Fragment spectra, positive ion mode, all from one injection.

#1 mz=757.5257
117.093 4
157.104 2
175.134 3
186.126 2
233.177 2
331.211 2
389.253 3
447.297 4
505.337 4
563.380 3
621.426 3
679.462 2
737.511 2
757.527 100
Best ion formula, uncertain: C42H75N2NaO6P+. Another ion of the same compound would help confirm this. (p = 0.88). Retention time: 9.4 min.
Assigned peaks: 117.093 C6H13O2+; 175.134 C9H19O3+; 186.126 C11H17NNa+; 757.527 C42H75N2NaO6P+ (precursor)

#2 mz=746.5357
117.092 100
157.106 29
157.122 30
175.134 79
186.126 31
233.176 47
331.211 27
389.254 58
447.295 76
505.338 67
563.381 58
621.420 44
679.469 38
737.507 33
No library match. Formula candidates: C47H72NO6+, score 0.10. Retention time: 9.4 min.

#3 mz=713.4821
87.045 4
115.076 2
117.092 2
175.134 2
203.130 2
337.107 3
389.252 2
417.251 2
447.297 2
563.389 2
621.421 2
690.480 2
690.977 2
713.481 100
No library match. Formula: undetermined. Fragments with one fitting formula: 87.045 C4H7O2+. Retention time: 9.4 min.

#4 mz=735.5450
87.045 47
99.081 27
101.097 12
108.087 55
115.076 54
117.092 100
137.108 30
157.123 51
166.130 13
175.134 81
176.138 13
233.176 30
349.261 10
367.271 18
Best ion formula, uncertain: C42H76N2O6P+. This scan alone may not settle the call. (p = 0.84). Retention time: 9.4 min.
Assigned peaks: 87.045 C4H7O2+; 99.081 C6H11O+; 101.097 C6H13O+; 115.076 C6H11O2+; 117.092 C6H13O2+; 157.123 C9H17O2+; 367.271 C17H40N2O4P+

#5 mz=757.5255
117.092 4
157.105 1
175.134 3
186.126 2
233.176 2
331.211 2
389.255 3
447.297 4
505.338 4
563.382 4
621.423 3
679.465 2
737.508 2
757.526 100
Best ion formula, uncertain: C42H75N2NaO6P+. Another ion of the same compound would help confirm this. (p = 0.87). Retention time: 9.4 min.
Assigned peaks: 117.092 C6H13O2+; 175.134 C9H19O3+; 186.126 C11H17NNa+; 757.526 C42H75N2NaO6P+ (precursor)

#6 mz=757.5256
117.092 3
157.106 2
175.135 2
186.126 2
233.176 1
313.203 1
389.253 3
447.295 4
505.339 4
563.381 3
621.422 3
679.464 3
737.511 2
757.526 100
Best ion formula, uncertain: C42H75N2NaO6P+. Another ion of the same compound would help confirm this. (p = 0.88). Retention time: 9.4 min.
Assigned peaks: 117.092 C6H13O2+; 757.526 C42H75N2NaO6P+ (precursor)

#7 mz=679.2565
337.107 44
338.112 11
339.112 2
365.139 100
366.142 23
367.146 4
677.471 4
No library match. Formula candidates: C33H43O15+, score 0.25; C31H44NaO15+, score 0.10. Retention time: 9.5 min.

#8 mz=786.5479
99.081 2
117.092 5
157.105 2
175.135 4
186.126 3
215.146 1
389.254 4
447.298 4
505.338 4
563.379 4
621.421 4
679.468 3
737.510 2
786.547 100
A weak lead: PC O-36:6, C44H78NO7P, [M+Na]+. Another ion of the same compound would help confirm this. (p = 0.69). Retention time: 9.6 min.
Assigned peaks: 99.081 C6H11O+; 117.092 C6H13O2+; 175.135 C9H19O3+; 186.126 C11H17NNa+; 215.146 C15H19O+; 447.298 C25H45NaO3P+; 786.547 C44H78NNaO7P+ (precursor)

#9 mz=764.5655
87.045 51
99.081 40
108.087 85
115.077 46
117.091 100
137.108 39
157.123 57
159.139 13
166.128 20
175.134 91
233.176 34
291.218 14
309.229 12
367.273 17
A weak lead: PC O-36:6, C44H78NO7P, [M+H]+. This scan alone may not settle the call. (p = 0.63). Retention time: 9.6 min.
Assigned peaks: 87.045 C4H7O2+; 99.081 C6H11O+; 115.077 C6H11O2+; 117.091 C6H13O2+; 157.123 C9H17O2+; 159.139 C9H19O2+; 175.134 C9H19O3+; 233.176 C12H25O4+

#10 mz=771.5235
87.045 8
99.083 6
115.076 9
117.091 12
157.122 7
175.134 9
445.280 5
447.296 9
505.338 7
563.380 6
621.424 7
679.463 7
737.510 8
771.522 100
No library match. Formula: undetermined. Fragments with one fitting formula: 87.045 C4H7O2+. Retention time: 9.7 min.

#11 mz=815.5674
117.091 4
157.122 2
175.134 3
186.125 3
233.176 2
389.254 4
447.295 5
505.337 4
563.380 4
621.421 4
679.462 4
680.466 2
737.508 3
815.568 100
Best ion formula, uncertain: C46H81NaO8P+. Another ion of the same compound would help confirm this. (p = 0.58). Retention time: 9.8 min.
Assigned peaks: 117.091 C6H13O2+; 157.122 C9H17O2+; 175.134 C9H19O3+; 233.176 C12H25O4+; 505.337 C28H51NaO4P+; 563.380 C31H57NaO5P+; 737.508 C40H75NaO8P+ (loss of C6H6); 815.568 C46H81NaO8P+ (precursor)

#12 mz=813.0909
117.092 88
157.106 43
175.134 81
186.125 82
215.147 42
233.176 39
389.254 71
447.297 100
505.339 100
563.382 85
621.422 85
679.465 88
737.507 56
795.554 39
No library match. Formula: undetermined. Retention time: 9.8 min.

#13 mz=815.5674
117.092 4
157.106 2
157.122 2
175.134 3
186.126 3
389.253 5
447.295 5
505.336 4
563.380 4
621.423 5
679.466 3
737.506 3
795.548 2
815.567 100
Best ion formula, uncertain: C46H81NaO8P+. Another ion of the same compound would help confirm this. (p = 0.84). Retention time: 9.8 min.
Assigned peaks: 117.092 C6H13O2+; 157.122 C9H17O2+; 175.134 C9H19O3+; 563.380 C31H57NaO5P+; 737.506 C40H75NaO8P+ (loss of C6H6); 815.567 C46H81NaO8P+ (precursor)

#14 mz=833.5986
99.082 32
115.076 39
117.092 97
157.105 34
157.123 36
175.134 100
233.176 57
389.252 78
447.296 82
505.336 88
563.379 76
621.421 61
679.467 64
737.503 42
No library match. Formula: undetermined. Retention time: 10.0 min.

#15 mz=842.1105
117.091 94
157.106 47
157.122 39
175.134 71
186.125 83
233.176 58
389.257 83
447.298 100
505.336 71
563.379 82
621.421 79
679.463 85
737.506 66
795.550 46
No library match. Formula: undetermined. Retention time: 10.0 min.

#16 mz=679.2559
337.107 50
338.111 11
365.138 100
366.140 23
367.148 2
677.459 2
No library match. Formula candidates: C40H39O10+, score 0.16. Retention time: 10.0 min.

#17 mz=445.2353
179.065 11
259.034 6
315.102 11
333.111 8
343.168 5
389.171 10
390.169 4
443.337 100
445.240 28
Best ion formula, uncertain: C20H39NaO7P+. Another ion of the same compound would help confirm this. Some main peaks are unassigned, so the spectrum may be mixed. Retention time: 10.1 min.

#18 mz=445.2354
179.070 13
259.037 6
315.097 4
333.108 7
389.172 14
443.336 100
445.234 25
Best ion formula, uncertain: C20H39NaO7P+. This scan alone may not settle the call. Some main peaks are unassigned, so the spectrum may be mixed. Retention time: 10.2 min.

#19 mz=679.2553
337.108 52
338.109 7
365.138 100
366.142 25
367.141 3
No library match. Formula candidates: C40H39O10+, score 0.15. Retention time: 10.5 min.

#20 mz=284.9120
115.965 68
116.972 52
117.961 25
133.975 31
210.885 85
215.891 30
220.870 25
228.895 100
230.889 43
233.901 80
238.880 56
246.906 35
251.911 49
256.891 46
Likely inorganic or metal-containing ion. (p = 0.80). Retention time: 10.7 min.

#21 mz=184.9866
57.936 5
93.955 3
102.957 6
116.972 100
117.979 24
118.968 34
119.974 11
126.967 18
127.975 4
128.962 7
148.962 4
Likely inorganic or metal-containing ion. (p = 0.80). Retention time: 10.8 min.

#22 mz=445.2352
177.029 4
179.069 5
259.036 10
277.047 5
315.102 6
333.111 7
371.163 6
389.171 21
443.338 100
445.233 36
Best ion formula, uncertain: C20H39NaO7P+. Some main peaks are unassigned, so the spectrum may be mixed. Retention time: 10.8 min.

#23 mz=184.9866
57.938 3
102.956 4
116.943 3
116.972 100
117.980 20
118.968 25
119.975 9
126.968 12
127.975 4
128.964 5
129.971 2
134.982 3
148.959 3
Likely inorganic or metal-containing ion. (p = 0.80). Retention time: 11.0 min.

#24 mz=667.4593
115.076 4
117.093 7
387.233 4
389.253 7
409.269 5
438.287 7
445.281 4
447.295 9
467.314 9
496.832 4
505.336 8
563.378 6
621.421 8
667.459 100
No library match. Formula: undetermined. Precursor loses C2H6O to 621.421. Retention time: 11.1 min.

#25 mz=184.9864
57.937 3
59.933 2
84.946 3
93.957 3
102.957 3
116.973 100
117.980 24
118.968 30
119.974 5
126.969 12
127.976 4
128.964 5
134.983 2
Likely inorganic or metal-containing ion. (p = 0.80). Retention time: 11.2 min.

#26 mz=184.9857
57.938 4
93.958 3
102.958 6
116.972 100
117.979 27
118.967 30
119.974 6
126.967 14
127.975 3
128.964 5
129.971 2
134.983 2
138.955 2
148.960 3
Likely inorganic or metal-containing ion. (p = 0.80). Retention time: 11.2 min.

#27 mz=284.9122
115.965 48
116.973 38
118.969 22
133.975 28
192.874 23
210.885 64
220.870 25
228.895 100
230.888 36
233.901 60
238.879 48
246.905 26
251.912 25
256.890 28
Likely inorganic or metal-containing ion. (p = 0.80). Retention time: 11.3 min.

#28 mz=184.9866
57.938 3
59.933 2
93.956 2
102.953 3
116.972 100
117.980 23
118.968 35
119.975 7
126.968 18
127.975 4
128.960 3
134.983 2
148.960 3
Likely inorganic or metal-containing ion. (p = 0.80). Retention time: 11.3 min.

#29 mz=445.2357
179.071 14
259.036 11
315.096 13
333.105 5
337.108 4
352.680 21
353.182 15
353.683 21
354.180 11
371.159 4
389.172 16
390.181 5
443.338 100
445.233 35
Best ion formula, uncertain: C20H39NaO7P+. Some main peaks are unassigned, so the spectrum may be mixed. Retention time: 11.3 min.

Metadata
Source: Homo sapiens
MS platform: maXis
Preparation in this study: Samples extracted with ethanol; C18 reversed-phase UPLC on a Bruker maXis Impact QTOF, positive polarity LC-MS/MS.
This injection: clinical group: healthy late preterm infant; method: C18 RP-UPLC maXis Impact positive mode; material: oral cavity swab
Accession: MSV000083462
